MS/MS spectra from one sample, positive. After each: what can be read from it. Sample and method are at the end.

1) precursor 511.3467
# abundant (over 33%)
267.168 [C12H24N2NaO3+]
# less abundant (8 to 33%)
154.084 [C6H13NNaO2+]
# low abundance (up to 8%)
214.126 213.123 70.066
Result: Likely formula C12H24N2O3 ([2M+Na]+, ion C24H48N4NaO6+). Another ion of the same compound would help confirm this. Estimated probability 0.89. Energy setting: 30.

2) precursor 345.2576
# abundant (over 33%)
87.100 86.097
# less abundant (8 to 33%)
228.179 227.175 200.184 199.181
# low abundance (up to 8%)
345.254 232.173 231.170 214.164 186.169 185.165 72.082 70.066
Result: [M+H]+ of C17H33N3O4; a weak lead is Val-Leu-Ile, CCC(C)C(NC(=O)C(CC(C)C)NC(=O)C(N)C(C)C)C(=O)O or something close to it. Likely class: Polypeptides. What was isolated is the M+1 isotope of that ion. Estimated probability 0.51. Energy setting: 30.

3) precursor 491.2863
# abundant (over 33%)
229.155 [C11H21N2O3+] 70.066 [C4H8N+]
# less abundant (8 to 33%)
136.076 [C8H10NO+]
# low abundance (up to 8%)
491.285 [C25H39N4O6+ (precursor)] 263.139 235.144 [C13H19N2O2+] 183.149 162.092 72.082 [C4H10N+]
Result: Best ion formula, uncertain: C25H39N4O6+. Estimated probability 0.89. Energy setting: 30.

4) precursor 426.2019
# abundant (over 33%)
283.144 [C17H19N2O2+ (C6H9NO3 lost)] 136.076 [C8H10NO+] 120.081 [C8H10N+] 116.071 [C5H10NO2+]
# less abundant (8 to 33%)
311.139 [C18H19N2O3+ (C5H9NO2 lost)] 70.066 [C4H8N+]
# low abundance (up to 8%)
426.205 [C23H28N3O5+ (precursor)] 279.134 [C14H19N2O4+ (C9H9NO lost)] 119.050 91.055
Result: Likely Phe-Tyr-Pro, NC(Cc1ccccc1)C(=O)NC(Cc1ccc(O)cc1)C(=O)N1CCCC1C(=O)O or a close isomer (C23H27N3O5, [M+H]+). Likely class: Carboxylic acids and derivatives. Estimated probability 0.76. Energy setting: 30.
Candidates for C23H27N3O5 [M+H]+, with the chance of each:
- Phe-Tyr-Pro, NC(Cc1ccccc1)C(=O)NC(Cc1ccc(O)cc1)C(=O)N1CCCC1C(=O)O, p=0.76
- other, p=0.24

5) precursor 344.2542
# abundant (over 33%)
86.097 [C5H12N+]
# less abundant (8 to 33%)
227.175 [C12H23N2O2+ (C5H11NO2 lost)] 199.181 [C11H23N2O+ (C6H11NO3 lost)]
# low abundance (up to 8%)
344.254 [C17H34N3O4+ (precursor)] 231.170 [C11H23N2O3+ (C6H11NO lost)] 72.082 69.071
Result: [M+H]+ of C17H33N3O4; a weak lead is Leu-Ile-Val, CCC(C)C(NC(=O)C(N)CC(C)C)C(=O)NC(C(=O)O)C(C)C or something close to it. Estimated probability 0.52. Energy setting: 30.
Candidates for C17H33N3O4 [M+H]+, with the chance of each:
- Ile-Ile-Val, CCC(C)C(N)C(=O)NC(C(=O)NC(C(=O)O)C(C)C)C(C)CC, p=0.18
- Leu-Ile-Val, CCC(C)C(NC(=O)C(N)CC(C)C)C(=O)NC(C(=O)O)C(C)C, p=0.07
- Ile-Leu-Val, CCC(C)C(N)C(=O)NC(CC(C)C)C(=O)NC(C(=O)O)C(C)C, p=0.07
- Leu-Leu-Val, CC(C)CC(N)C(=O)NC(CC(C)C)C(=O)NC(C(=O)O)C(C)C, p=0.05
- other, p=0.63

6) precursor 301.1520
# abundant (over 33%)
301.152 [C15H22N2NaO3+ (precursor)]
# less abundant (8 to 33%)
188.068 [C9H11NNaO2+ (C6H11NO lost)]
# low abundance (up to 8%)
228.100 175.102 154.084 [C6H13NNaO2+ (C9H9NO lost)] 142.086 [C7H12NO2+ (C8H10NNaO lost)] 142.062 [C8H9NNa+ (C7H13NO3 lost)] 138.871 137.857
Result: [M+Na]+ of C15H22N2O3; a weak lead is H-Phe-Leu-OH, CC(C)CC(NC(=O)C(N)Cc1ccccc1)C(=O)O or something close to it. Likely class: Carboxylic acids and derivatives. Estimated probability 0.66. Energy setting: 30.
Candidates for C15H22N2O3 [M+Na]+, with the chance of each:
- H-Phe-Leu-OH, CC(C)CC(NC(=O)C(N)Cc1ccccc1)C(=O)O, p=0.27
- Phenylalanylisoleucine, CCC(C)C(NC(=O)C(N)Cc1ccccc1)C(=O)O, p=0.16
- H-Leu-Phe-OH, CC(C)CC(N)C(=O)NC(Cc1ccccc1)C(=O)O, p=0.09
- H-Ile-Phe, CCC(C)C(N)C(=O)NC(Cc1ccccc1)C(=O)O, p=0.03
- other, p=0.45

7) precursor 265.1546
# abundant (over 33%)
72.082 [C4H10N+ (C10H11NO3 lost)]
# less abundant (8 to 33%)
166.086 [C9H12NO2+ (C5H9NO lost)] 120.081 [C8H10N+ (C6H11NO3 lost)]
# low abundance (up to 8%)
265.155 [C14H21N2O3+ (precursor)] 55.055 [C4H7+]
Result: Likely Valylphenylalanine, CC(C)C(N)C(=O)NC(Cc1ccccc1)C(=O)O or a close isomer (C14H20N2O3, [M+H]+). Estimated probability 0.77. Energy setting: 30.
Candidates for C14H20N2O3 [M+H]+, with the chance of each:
- Valylphenylalanine, CC(C)C(N)C(=O)NC(Cc1ccccc1)C(=O)O, p=0.77
- other, p=0.23

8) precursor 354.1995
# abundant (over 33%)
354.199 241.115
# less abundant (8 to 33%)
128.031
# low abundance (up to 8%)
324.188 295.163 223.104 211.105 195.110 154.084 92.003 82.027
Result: Likely formula C15H29N3O5 ([M+Na]+, ion C15H29N3NaO5+). Energy setting: 30.

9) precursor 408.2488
# abundant (over 33%)
199.181 [C11H23N2O+] 86.097 [C5H12N+]
# less abundant (8 to 33%)
227.176 [C12H23N2O2+ (C9H11NO3 lost)]
# low abundance (up to 8%)
408.251 [C21H34N3O5+ (precursor)] 295.165 [C15H23N2O4+ (C6H11NO lost)] 182.081 [C9H12NO3+] 165.055 136.076 [C8H10NO+]
Result: [M+H]+ of C21H33N3O5; a weak lead is Ile-Ile-Tyr, CCC(C)C(N)C(=O)NC(C(=O)NC(Cc1ccc(O)cc1)C(=O)O)C(C)CC or something close to it. Estimated probability 0.53. Energy setting: 30.
Candidates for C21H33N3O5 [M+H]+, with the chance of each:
- Ile-Ile-Tyr, CCC(C)C(N)C(=O)NC(C(=O)NC(Cc1ccc(O)cc1)C(=O)O)C(C)CC, p=0.14
- Ile-Leu-Tyr, CCC(C)C(N)C(=O)NC(CC(C)C)C(=O)NC(Cc1ccc(O)cc1)C(=O)O, p=0.08
- Leu-Leu-Tyr, CC(C)CC(N)C(=O)NC(CC(C)C)C(=O)NC(Cc1ccc(O)cc1)C(=O)O, p=0.06
- Leu-Ile-Tyr, CCC(C)C(NC(=O)C(N)CC(C)C)C(=O)NC(Cc1ccc(O)cc1)C(=O)O, p=0.06
- other, p=0.66

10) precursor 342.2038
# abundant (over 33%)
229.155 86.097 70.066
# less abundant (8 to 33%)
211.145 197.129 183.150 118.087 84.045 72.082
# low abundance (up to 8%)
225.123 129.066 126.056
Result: Fragments with one fitting formula: 129.066 C5H9N2O2+, 118.087 C5H12NO2+. Energy setting: 30.

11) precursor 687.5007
# abundant (over 33%)
344.254 [C17H34N3O4+] 227.175 [C12H23N2O2+] 199.180 [C11H23N2O+] 86.097 [C5H12N+]
# low abundance (up to 8%)
343.241 342.238 231.171 [C11H23N2O3+] 230.158 229.155 118.087 70.066 69.071
Result: Best ion formula, uncertain: C34H67N6O8+. Estimated probability 0.79. Energy setting: 30.
Candidates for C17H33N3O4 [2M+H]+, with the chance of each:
- Leu-Leu-Val, CC(C)CC(N)C(=O)NC(CC(C)C)C(=O)NC(C(=O)O)C(C)C, p=0.10
- Leu-Ile-Val, CCC(C)C(NC(=O)C(N)CC(C)C)C(=O)NC(C(=O)O)C(C)C, p=0.03
- Ile-Leu-Val, CCC(C)C(N)C(=O)NC(CC(C)C)C(=O)NC(C(=O)O)C(C)C, p=0.03
- other, p=0.84

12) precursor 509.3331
# abundant (over 33%)
279.170 [C15H23N2O3+] 120.081 [C8H10N+]
# less abundant (8 to 33%)
231.170 [C11H23N2O3+] 86.097 [C5H12N+] 72.082 [C4H10N+]
# low abundance (up to 8%)
233.165 132.102 [C6H14NO2+]
Result: [M+NH4]+ of C26H41N3O6; a weak lead is COC(=O)C(NC(=O)C(Cc1ccccc1)NC(=O)C(CC(C)C)NC(=O)OC(C)(C)C)C(C)C or something close to it. Estimated probability 0.51. Energy setting: 30.
Candidates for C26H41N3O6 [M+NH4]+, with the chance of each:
- CC(C)CC(NC(=O)C(Cc1ccccc1)NC(=O)C(CC(C)C)NC(=O)OC(C)(C)C)C(=O)O, p=0.07
- COC(=O)C(NC(=O)C(Cc1ccccc1)NC(=O)C(CC(C)C)NC(=O)OC(C)(C)C)C(C)C, p=0.04
- other, p=0.89

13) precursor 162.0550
# abundant (over 33%)
162.055 [C9H8NO2+ (precursor)]
# low abundance (up to 8%)
120.045 [C7H6NO+ (C2H2O lost)] 116.050 [C8H6N+ (CH2O2 lost)]
Result: Best ion formula, uncertain: C9H8NO2+. Possibly formed in the source. Estimated probability 0.78. Energy setting: 30.

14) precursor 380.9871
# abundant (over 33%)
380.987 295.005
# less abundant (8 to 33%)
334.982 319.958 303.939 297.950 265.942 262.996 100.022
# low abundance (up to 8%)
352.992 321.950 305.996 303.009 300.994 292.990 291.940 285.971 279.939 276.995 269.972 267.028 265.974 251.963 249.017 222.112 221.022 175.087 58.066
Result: Mass differences fit CO to 352.992, CH2O2 to 334.982. Energy setting: 30.

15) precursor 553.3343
# abundant (over 33%)
553.334 [C26H45N6O7+ (precursor)] 244.129 [C10H18N3O4+] 147.076 [C5H11N2O3+] 70.066 [C4H8N+]
# less abundant (8 to 33%)
211.144 [C11H19N2O2+] 183.149 [C10H19N2O+] 130.050 [C5H8NO3+] 86.097 [C5H12N+] 72.082 [C4H10N+]
# low abundance (up to 8%)
343.197 310.213 292.202 227.103 [C10H15N2O4+] 197.129 169.134 [C9H17N2O+] 126.056 98.061
Result: [M+H]+ of C26H44N6O7; a weak lead is CC(C)CC(N)C(=O)N1CCCC1C(=O)NC(C(=O)N1CCCC1C(=O)NC(CCC(N)=O)C(=O)O)C(C)C or something close to it. Estimated probability 0.55. Energy setting: 30.
Candidates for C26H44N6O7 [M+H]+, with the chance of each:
- CC(C)CC(N)C(=O)N1CCCC1C(=O)NC(C(=O)N1CCCC1C(=O)NC(CCC(N)=O)C(=O)O)C(C)C, p=0.55
- other, p=0.45

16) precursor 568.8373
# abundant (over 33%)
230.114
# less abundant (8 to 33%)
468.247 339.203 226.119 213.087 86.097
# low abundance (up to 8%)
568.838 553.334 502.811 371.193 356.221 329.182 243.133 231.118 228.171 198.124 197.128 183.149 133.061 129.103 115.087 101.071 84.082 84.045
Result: Fragments with one fitting formula: 129.103 C6H13N2O+, 115.087 C5H11N2O+. Energy setting: 30.

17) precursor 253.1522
# abundant (over 33%)
253.152 [C11H22N2NaO3+ (precursor)]
# less abundant (8 to 33%)
154.084 [C6H13NNaO2+ (C5H9NO lost)] 140.068 [C5H11NNaO2+ (C6H11NO lost)]
# low abundance (up to 8%)
131.841 99.948 91.059 74.994
Result: Best ion formula, uncertain: C11H22N2NaO3+. Possibly formed in the source. Estimated probability 0.71. Energy setting: 30.

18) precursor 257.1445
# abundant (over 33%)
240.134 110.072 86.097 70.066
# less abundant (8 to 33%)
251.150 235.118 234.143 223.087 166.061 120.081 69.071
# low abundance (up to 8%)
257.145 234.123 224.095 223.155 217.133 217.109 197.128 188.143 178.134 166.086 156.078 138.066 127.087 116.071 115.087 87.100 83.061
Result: Fragments with one fitting formula: 127.087 C6H11N2O+, 120.081 C8H10N+, 115.087 C5H11N2O+, 110.072 C5H8N3+, 86.097 C5H12N+. Energy setting: 30.

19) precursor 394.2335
# abundant (over 33%)
213.160 [C11H21N2O2+ (C9H11NO3 lost)] 185.165 [C10H21N2O+] 86.097 [C5H12N+] 72.082 [C4H10N+]
# less abundant (8 to 33%)
182.081 [C9H12NO3+] 136.076 [C8H10NO+]
# low abundance (up to 8%)
394.233 [C20H32N3O5+ (precursor)] 281.149 165.054 [C9H9O3+]
Result: [M+H]+ of C20H31N3O5; a weak lead is Leu-Val-Tyr, CC(C)CC(N)C(=O)NC(C(=O)NC(Cc1ccc(O)cc1)C(=O)O)C(C)C or something close to it. Estimated probability 0.52. Energy setting: 30.
Candidates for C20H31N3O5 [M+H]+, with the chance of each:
- Leu-Val-Tyr, CC(C)CC(N)C(=O)NC(C(=O)NC(Cc1ccc(O)cc1)C(=O)O)C(C)C, p=0.41
- Ile-Val-Tyr, CCC(C)C(N)C(=O)NC(C(=O)NC(Cc1ccc(O)cc1)C(=O)O)C(C)C, p=0.12
- other, p=0.47
